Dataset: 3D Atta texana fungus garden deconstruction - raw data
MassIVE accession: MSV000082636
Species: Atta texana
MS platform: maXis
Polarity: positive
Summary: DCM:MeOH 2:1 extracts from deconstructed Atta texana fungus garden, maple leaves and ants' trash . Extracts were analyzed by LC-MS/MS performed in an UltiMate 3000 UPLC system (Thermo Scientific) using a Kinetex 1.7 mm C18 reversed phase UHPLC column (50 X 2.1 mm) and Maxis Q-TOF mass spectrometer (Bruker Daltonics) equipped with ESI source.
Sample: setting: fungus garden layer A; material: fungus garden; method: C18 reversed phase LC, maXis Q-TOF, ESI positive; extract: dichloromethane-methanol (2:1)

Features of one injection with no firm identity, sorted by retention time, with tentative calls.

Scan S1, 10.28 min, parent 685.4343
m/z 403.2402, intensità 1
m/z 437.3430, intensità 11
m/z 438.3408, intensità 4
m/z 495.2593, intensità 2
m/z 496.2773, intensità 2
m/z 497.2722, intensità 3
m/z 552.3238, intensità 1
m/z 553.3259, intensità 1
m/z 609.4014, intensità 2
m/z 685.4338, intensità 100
Tentative composition C42H63NaO4P+. Another ion of the same compound would help confirm this.

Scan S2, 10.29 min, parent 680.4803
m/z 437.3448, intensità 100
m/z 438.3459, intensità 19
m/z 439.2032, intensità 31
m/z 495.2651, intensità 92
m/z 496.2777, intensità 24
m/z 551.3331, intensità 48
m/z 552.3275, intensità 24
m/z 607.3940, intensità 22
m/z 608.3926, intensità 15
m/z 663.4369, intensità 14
Tentative composition C42H67NO4P+. A better scan would help confirm this.

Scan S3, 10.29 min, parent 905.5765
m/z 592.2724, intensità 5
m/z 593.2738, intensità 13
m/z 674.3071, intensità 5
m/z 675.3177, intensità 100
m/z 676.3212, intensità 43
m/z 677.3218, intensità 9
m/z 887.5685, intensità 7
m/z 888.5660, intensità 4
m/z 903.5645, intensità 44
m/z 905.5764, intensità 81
Tentative composition C55H77N4O7+. Another ion of the same compound would help confirm this. Estimated probability 0.75.
Fragment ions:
  m/z 593.2738 C35H37N4O5+
  m/z 675.3177 C42H45NO7+•
  m/z 887.5685 C55H75N4O6+ loss of H2O
  m/z 905.5764 C55H77N4O7+ precursor

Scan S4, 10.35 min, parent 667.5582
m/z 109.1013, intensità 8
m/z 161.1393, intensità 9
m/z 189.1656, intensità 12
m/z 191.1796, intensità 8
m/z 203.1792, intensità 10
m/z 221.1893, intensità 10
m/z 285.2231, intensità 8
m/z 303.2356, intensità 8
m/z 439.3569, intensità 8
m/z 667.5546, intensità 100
Low-mass fragments fit 161.1393 C6H17N4O+, 109.1013 C8H13+.

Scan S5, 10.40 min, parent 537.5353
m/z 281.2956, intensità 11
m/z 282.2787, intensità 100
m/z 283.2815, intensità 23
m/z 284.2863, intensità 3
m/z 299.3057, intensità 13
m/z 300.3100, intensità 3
[M+H]+ of C34H68N2O2; a weak lead is N-[2-(hexadecanoylamino)ethyl]hexadecanamide, CCCCCCCCCCCCCCCC(=O)NCCNC(=O)CCCCCCCCCCCCCCC or something close to it. Likely class: Fatty Acyls. Estimated probability 0.68.
Fragment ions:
  m/z 281.2956 C18H37N2+
  m/z 282.2787 C18H36NO+
  m/z 299.3057 C18H39N2O+
Candidates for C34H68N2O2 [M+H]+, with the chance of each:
  N-[2-(hexadecanoylamino)ethyl]hexadecanamide, CCCCCCCCCCCCCCCC(=O)NCCNC(=O)CCCCCCCCCCCCCCC: 68%
  something else: 32%

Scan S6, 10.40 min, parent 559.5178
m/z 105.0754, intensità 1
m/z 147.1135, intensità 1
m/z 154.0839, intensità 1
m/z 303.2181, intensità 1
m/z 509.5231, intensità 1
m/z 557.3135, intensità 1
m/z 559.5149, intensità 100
Ion formula C34H68N2NaO2+; adduct and structure open. Another ion of the same compound would help confirm this.

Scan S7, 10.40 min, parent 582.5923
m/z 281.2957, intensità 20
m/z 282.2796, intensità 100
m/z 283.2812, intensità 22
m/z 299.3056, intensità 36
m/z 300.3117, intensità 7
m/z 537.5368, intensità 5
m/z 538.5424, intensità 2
Likely N-[2-(hexadecanoylamino)ethyl]octadecanamide, CCCCCCCCCCCCCCCCCC(=O)NCCNC(=O)CCCCCCCCCCCCCCC or a close isomer (C36H72N2O2, [M+NH4]+). Estimated probability 0.71.
Fragment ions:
  m/z 281.2957 C18H37N2+
  m/z 282.2796 C18H36NO+
  m/z 299.3056 C18H39N2O+
  m/z 537.5368 C34H69N2O2+ loss of C2H7N
Candidates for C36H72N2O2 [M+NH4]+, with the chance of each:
  N-[2-(hexadecanoylamino)ethyl]octadecanamide, CCCCCCCCCCCCCCCCCC(=O)NCCNC(=O)CCCCCCCCCCCCCCC: 71%
  something else: 29%

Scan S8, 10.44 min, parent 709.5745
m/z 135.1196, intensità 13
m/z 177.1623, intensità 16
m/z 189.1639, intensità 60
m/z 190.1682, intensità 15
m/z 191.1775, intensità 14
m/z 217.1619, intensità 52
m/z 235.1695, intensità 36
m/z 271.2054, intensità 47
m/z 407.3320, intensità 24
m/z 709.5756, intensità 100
Tentative composition C46H77O5+. A better scan would help confirm this.

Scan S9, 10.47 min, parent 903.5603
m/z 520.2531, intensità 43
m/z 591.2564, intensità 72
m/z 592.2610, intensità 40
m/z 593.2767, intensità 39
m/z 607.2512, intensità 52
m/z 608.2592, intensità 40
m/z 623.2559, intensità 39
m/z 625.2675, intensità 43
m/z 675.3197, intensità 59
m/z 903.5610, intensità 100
C55H75N4O7+; most likely C55H74N4O7 as [M+H]+. No structure assigned. A better scan would help confirm this. Estimated probability 0.77.
Fragment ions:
  m/z 593.2767 C35H37N4O5+
  m/z 625.2675 C35H37N4O7+
  m/z 675.3197 C40H43N4O6+
  m/z 903.5610 C55H75N4O7+ precursor

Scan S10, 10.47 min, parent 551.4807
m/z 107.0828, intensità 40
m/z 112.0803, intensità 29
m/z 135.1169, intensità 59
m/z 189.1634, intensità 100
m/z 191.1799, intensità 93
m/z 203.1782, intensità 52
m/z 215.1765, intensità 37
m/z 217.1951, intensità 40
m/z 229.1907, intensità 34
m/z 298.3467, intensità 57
Tentative composition C38H63O2+.

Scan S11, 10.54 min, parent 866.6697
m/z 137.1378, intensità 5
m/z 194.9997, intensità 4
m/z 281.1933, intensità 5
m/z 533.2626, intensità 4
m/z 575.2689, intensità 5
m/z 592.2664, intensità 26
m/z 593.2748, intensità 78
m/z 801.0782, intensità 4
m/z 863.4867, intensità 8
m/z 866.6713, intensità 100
Ion formula C48H93NNaO10+; adduct and structure open. Another ion of the same compound would help confirm this. Some main peaks are unassigned, so the spectrum may be mixed.

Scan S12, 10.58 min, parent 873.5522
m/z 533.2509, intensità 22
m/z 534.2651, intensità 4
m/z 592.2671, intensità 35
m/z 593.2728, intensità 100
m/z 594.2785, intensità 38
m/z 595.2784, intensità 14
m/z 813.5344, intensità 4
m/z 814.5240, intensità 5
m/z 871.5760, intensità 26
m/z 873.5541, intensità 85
Reads as siloxane background ion. A better scan would help confirm this. Estimated probability 0.93.

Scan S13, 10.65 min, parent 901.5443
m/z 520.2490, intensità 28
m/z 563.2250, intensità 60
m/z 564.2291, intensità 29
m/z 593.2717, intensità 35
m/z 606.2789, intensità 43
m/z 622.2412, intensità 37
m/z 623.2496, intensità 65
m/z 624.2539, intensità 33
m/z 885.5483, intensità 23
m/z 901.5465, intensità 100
Tentative composition C55H73N4O7+. Estimated probability 0.58.
Fragment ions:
  m/z 520.2490 C34H34NO4+
  m/z 622.2412 C35H34N4O7+•
  m/z 623.2496 C35H35N4O7+
  m/z 901.5465 C55H73N4O7+ precursor
Candidates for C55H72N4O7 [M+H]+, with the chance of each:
  C=Cc1c(C)c2cc3nc(c4c5[nH]c(cc6nc(cc1[nH]2)C(C=O)=C6CC)c(C)c5C(=O)C4(O)C(=O)OC)C(CCC(=O)OCC=C(C)CCCC(C)CCCC(C)CCCC(C)C)C3C: 20%
  something else: 80%

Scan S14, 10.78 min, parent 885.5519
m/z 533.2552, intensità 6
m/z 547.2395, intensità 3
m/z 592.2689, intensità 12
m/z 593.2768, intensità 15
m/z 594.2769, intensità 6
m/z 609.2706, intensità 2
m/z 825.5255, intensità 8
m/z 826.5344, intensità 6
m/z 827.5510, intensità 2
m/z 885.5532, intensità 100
Tentative composition C55H73N4O6+. Likely class: Tetrapyrroles and derivatives. A better scan would help confirm this. Estimated probability 0.82.
Fragment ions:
  m/z 533.2552 C33H33N4O3+
  m/z 592.2689 C37H38NO6+
  m/z 593.2768 C35H37N4O5+
  m/z 594.2769 C41H38O4+•
  m/z 609.2706 C35H37N4O6+
  m/z 826.5344 C53H70N4O4+•
  m/z 885.5532 C55H73N4O6+ precursor

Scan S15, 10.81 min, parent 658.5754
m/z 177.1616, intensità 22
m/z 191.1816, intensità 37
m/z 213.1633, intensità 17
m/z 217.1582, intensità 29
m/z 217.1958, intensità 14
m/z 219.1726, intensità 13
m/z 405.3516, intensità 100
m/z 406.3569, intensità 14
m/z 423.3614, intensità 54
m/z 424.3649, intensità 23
Tentative composition C42H76NO4+. A better scan would help confirm this. Some main peaks are unassigned, so the spectrum may be mixed.

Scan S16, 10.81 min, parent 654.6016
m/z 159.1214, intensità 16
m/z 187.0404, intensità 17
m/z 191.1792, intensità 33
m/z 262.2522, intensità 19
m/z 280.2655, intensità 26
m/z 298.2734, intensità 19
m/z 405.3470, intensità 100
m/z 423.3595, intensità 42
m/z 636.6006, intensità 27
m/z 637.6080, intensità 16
Tentative composition C40H80NO5+.

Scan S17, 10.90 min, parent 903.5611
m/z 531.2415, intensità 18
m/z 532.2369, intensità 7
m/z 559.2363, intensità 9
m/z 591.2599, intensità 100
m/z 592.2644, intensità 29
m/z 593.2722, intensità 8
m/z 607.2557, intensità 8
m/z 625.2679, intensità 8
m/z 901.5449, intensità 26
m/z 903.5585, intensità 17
C55H75N4O7+; most likely C55H74N4O7 as [M+H]+. No structure assigned. A better scan would help confirm this. Estimated probability 0.77.
Fragment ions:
  m/z 531.2415 C35H33NO4+•
  m/z 559.2363 C34H31N4O4+
  m/z 591.2599 C35H35N4O5+
  m/z 593.2722 C35H37N4O5+
  m/z 607.2557 C35H35N4O6+
  m/z 625.2679 C35H37N4O7+
  m/z 903.5585 C55H75N4O7+ precursor

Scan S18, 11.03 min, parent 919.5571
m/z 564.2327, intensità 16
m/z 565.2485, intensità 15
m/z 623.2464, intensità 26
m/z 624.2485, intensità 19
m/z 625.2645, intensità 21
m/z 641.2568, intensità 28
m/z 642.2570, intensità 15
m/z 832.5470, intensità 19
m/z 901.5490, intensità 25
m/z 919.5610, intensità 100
C55H75N4O8+; most likely C55H74N4O8 as [M+H]+. No structure assigned. A better scan would help confirm this. Estimated probability 0.74.
Fragment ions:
  m/z 564.2327 C30H34N3O8+
  m/z 623.2464 C35H35N4O7+
  m/z 624.2485 C36H36N2O8+•
  m/z 625.2645 C35H37N4O7+
  m/z 641.2568 C35H37N4O8+
  m/z 901.5490 C55H73N4O7+ loss of H2O
  m/z 919.5610 C55H75N4O8+ precursor
Candidates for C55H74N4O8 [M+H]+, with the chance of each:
  C=CC1=C(C)C2=NC1=CC1=NC(=C(CC)C1=CO)C=C1N=C(C(C(=O)O)=C1C)C(C(O)(O)C(C)=O)=C1NC(=C2)C(C)C1CCC(=O)OCC=C(C)CCCC(C)CCCC(C)CCCC(C)C: 22%
  CCc1c(C=O)c2cc3[nH]c(cc4nc(c5c6nc(cc1[nH]2)C(C)=C6C(=O)C5C(=O)OC)C(CCC(=O)OCC=C(C)CCCC(C)CCCC(C)CCCC(C)C)C4C)c(C)c3C(O)CO (in silico): 3%
  something else: 75%

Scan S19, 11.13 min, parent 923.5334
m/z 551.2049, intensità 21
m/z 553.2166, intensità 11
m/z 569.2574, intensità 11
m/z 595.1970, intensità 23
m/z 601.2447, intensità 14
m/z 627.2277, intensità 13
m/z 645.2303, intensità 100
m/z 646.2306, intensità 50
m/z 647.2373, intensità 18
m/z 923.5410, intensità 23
Tentative composition C55H72N4NaO7+. A better scan would help confirm this. Estimated probability 0.61.
Fragment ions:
  m/z 553.2166 C32H34NaO7+
  m/z 569.2574 C38H35NO4+•
  m/z 595.1970 C34H28N4NaO5+
  m/z 645.2303 C35H34N4NaO7+

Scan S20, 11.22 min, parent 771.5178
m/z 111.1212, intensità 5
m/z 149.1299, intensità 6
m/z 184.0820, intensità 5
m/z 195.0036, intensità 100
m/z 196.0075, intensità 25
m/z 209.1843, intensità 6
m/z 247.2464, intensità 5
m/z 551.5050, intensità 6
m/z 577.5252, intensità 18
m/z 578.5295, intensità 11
Tentative composition C40H77NaO10P+. A better scan would help confirm this. Estimated probability 0.62.
Fragment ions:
  m/z 195.0036 C3H9NaO6P+
  m/z 551.5050 C35H67O4+

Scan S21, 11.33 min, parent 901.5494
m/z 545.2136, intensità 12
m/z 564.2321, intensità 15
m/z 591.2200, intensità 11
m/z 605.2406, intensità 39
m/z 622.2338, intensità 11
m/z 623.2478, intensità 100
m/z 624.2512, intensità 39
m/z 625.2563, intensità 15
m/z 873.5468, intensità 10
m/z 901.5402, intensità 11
[M+H]+ of C55H72N4O7; a weak lead is C=CC1=C(C)C2=NC1=CC1=NC(=C(CC)C1=CO)C=c1[nH]c3c(c1C)C(=O)C(O)(C(=O)OC)C=3C1=NC(=C2)C(C)C1CCC(=O)OCC=C(C)CCCC(C)CCCC(C)CCCC(C)C or something close to it. Estimated probability 0.57.
Fragment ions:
  m/z 545.2136 C30H31N3O7+•
  m/z 605.2406 C35H33N4O6+
  m/z 623.2478 C35H35N4O7+
  m/z 901.5402 C55H73N4O7+ precursor
Candidates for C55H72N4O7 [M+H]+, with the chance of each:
  C=CC1=C(C)C2=NC1=CC1=NC(=C(CC)C1=CO)C=c1[nH]c3c(c1C)C(=O)C(O)(C(=O)OC)C=3C1=NC(=C2)C(C)C1CCC(=O)OCC=C(C)CCCC(C)CCCC(C)CCCC(C)C: 57%
  something else: 43%

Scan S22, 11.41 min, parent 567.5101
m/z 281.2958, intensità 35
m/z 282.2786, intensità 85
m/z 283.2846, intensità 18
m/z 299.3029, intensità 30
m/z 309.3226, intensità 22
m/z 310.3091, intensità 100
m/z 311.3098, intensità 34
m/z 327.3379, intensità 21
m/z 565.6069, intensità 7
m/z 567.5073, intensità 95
Formula candidates: C34H67N2O4+ 0.29.

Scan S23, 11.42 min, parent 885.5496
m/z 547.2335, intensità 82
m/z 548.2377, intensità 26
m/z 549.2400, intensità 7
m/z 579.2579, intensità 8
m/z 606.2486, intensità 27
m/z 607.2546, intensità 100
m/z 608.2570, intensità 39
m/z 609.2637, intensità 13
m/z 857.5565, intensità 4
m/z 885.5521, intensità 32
C55H73N4O6+; most likely C55H72N4O6 as [M+H]+. No structure assigned. Likely class: Tetrapyrroles and derivatives. Estimated probability 0.90.
Fragment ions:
  m/z 547.2335 C33H31N4O4+
  m/z 579.2579 C34H35N4O5+
  m/z 606.2486 C35H34N4O6+•
  m/z 607.2546 C35H35N4O6+
  m/z 857.5565 C54H73N4O5+ loss of CO
  m/z 885.5521 C55H73N4O6+ precursor
Candidates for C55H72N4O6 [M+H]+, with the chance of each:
  C=CC1=C(C)C2=NC1=CC1=NC(=C(CC)C1=CO)C=c1[nH]c3c(c1C)C(=O)C(C(=O)OC)C=3C1=NC(=C2)C(C)C1CCC(=O)OCC=C(C)CCCC(C)CCCC(C)CCCC(C)C: 30%
  C=CC1=C(C)C2=NC1=CC1=NC(=CC3=NC4=C(C5=NC(=C2)C(C)C5CCC(=O)OCC=C(C)CCCC(C)CCCC(C)CCCC(C)C)C(O)(C(=O)OC)C(=O)C4=C3C)C(CC)=C1C: 7%
  C=CC1=C2C=C3N=C(C=c4[nH]c5c(c4C)C(=O)C(C(=O)OC)C=5C4=NC(=CC(=N2)C1=CO)C(C)C4CCC(=O)OCC=C(C)CCCC(C)CCCC(C)CCCC(C)C)C(CC)=C3C: 4%
  something else: 59%

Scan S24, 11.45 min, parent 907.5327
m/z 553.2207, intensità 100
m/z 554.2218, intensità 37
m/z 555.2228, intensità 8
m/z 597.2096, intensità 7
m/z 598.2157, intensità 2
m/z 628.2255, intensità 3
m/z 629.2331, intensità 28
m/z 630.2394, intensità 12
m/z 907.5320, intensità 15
Tentative composition C55H72N4NaO6+. Estimated probability 0.51.
Fragment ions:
  m/z 597.2096 C34H30N4NaO5+
  m/z 907.5320 C55H72N4NaO6+ precursor
Candidates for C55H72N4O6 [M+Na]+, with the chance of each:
  Pheophytin-b, C=Cc1c(C)c2cc3nc(c4c5[nH]c(cc6nc(cc1[nH]2)C(C=O)=C6CC)c(C)c5C(=O)C4C(=O)OC)C(CCC(=O)OCC=C(C)CCCC(C)CCCC(C)CCCC(C)C)C3C: 13%
  something else: 87%

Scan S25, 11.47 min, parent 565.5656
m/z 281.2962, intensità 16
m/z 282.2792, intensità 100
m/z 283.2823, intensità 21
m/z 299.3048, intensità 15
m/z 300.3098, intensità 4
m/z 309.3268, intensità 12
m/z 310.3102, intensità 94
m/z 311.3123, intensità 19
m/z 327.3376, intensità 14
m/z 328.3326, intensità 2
Likely N-[2-(hexadecanoylamino)ethyl]octadecanamide, CCCCCCCCCCCCCCCCCC(=O)NCCNC(=O)CCCCCCCCCCCCCCC or a close isomer (C36H72N2O2, [M+H]+). Likely class: Fatty Acyls. Estimated probability 0.73.
Fragment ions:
  m/z 281.2962 C18H37N2+
  m/z 282.2792 C18H36NO+
  m/z 299.3048 C18H39N2O+
  m/z 309.3268 C20H41N2+
  m/z 310.3102 C20H40NO+
  m/z 327.3376 C20H43N2O+
Candidates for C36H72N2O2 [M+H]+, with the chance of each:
  N-[2-(hexadecanoylamino)ethyl]octadecanamide, CCCCCCCCCCCCCCCCCC(=O)NCCNC(=O)CCCCCCCCCCCCCCC: 73%
  something else: 27%

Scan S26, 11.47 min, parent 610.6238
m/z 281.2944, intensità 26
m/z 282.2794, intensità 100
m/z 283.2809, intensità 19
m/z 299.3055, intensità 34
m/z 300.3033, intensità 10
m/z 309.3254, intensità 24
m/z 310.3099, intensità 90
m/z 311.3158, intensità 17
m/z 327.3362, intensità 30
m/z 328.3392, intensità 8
Formula candidates: C38H80N3O2+ 0.45.

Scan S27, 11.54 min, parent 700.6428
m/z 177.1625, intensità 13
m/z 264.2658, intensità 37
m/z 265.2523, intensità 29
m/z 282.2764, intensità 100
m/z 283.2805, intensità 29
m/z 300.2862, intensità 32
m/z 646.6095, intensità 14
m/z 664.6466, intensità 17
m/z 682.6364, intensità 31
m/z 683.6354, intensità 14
Ion formula C42H86NO6+; adduct and structure open.

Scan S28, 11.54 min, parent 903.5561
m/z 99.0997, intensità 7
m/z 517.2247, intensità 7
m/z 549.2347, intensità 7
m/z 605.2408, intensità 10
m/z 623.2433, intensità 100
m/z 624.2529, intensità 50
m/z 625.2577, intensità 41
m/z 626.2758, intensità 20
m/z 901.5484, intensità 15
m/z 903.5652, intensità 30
Tentative composition C55H75N4O7+. A better scan would help confirm this. Some main peaks are unassigned, so the spectrum may be mixed.

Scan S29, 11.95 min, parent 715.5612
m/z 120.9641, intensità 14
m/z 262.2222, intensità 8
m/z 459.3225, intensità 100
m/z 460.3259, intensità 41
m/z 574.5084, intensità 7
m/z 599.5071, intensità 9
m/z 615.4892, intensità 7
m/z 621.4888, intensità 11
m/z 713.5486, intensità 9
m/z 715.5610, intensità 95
Tentative composition C46H76NaO4+. Another ion of the same compound would help confirm this. Estimated probability 0.74.
Fragment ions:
  m/z 459.3225 C30H44NaO2+
  m/z 621.4888 C41H65O4+ loss of C5H11Na
  m/z 715.5610 C46H76NaO4+ precursor

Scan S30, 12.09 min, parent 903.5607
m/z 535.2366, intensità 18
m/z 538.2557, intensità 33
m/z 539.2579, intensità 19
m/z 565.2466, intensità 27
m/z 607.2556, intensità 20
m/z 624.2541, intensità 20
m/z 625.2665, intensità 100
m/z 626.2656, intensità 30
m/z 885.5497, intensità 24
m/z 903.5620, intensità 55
C55H75N4O7+; most likely C55H74N4O7 as [M+H]+. No structure assigned. Likely class: Tetrapyrroles and derivatives. A better scan would help confirm this. Estimated probability 0.73.
Fragment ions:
  m/z 535.2366 C34H33NO5+•
  m/z 539.2579 C38H35O3+
  m/z 565.2466 C33H33N4O5+
  m/z 607.2556 C35H35N4O6+
  m/z 624.2541 C35H36N4O7+•
  m/z 625.2665 C35H37N4O7+
  m/z 885.5497 C55H73N4O6+ loss of H2O
Candidates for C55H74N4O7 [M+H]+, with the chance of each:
  C=Cc1c(C)c2cc3nc(c4c5nc(cc6[nH]c(cc1[nH]2)c(C)c6CC)C(C)=C5C(=O)OC4(O)C(=O)OC)C(CCC(=O)OCC=C(C)CCCC(C)CCCC(C)CCCC(C)C)C3C: 38%
  something else: 62%

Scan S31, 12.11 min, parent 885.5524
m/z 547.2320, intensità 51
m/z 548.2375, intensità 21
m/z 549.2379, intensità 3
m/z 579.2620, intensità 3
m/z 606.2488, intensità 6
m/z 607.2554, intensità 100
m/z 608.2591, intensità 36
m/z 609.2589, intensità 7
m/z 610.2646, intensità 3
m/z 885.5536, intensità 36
C55H73N4O6+; most likely C55H72N4O6 as [M+H]+. No structure assigned. Estimated probability 0.90.
Fragment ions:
  m/z 547.2320 C33H31N4O4+
  m/z 607.2554 C35H35N4O6+
  m/z 885.5536 C55H73N4O6+ precursor
Candidates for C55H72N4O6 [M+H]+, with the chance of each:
  C=CC1=C(C)C2=NC1=CC1=NC(=C(CC)C1=CO)C=c1[nH]c3c(c1C)C(=O)C(C(=O)OC)C=3C1=NC(=C2)C(C)C1CCC(=O)OCC=C(C)CCCC(C)CCCC(C)CCCC(C)C: 30%
  C=CC1=C(C)C2=NC1=CC1=NC(=CC3=NC4=C(C5=NC(=C2)C(C)C5CCC(=O)OCC=C(C)CCCC(C)CCCC(C)CCCC(C)C)C(O)(C(=O)OC)C(=O)C4=C3C)C(CC)=C1C: 7%
  C=CC1=C2C=C3N=C(C=c4[nH]c5c(c4C)C(=O)C(C(=O)OC)C=5C4=NC(=CC(=N2)C1=CO)C(C)C4CCC(=O)OCC=C(C)CCCC(C)CCCC(C)CCCC(C)C)C(CC)=C3C: 4%
  something else: 59%

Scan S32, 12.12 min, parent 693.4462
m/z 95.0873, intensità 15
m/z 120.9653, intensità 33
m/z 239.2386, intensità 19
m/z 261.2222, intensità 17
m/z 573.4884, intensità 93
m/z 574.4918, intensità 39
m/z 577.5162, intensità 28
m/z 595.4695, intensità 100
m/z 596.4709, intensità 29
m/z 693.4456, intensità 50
Ion formula C37H67NaO8P+; adduct and structure open. A better scan would help confirm this.

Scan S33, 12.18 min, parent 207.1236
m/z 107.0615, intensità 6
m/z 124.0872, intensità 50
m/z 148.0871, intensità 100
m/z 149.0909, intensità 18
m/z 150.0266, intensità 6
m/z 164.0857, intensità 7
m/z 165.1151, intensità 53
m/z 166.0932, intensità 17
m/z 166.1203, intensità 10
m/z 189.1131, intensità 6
C10H15N4O+; most likely C10H14N4O as [M+H]+. No structure assigned. A better scan would help confirm this. Estimated probability 0.76.
Fragment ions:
  m/z 124.0872 C6H10N3+ loss of C4H5NO
  m/z 148.0871 C8H10N3+ loss of C2H5NO
  m/z 189.1131 C10H13N4+ loss of H2O

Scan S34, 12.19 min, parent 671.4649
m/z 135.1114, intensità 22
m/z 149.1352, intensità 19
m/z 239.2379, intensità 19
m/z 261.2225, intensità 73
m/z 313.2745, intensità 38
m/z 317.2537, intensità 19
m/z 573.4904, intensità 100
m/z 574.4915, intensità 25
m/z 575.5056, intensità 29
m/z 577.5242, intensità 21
Ion formula C37H68O8P+; adduct and structure open.
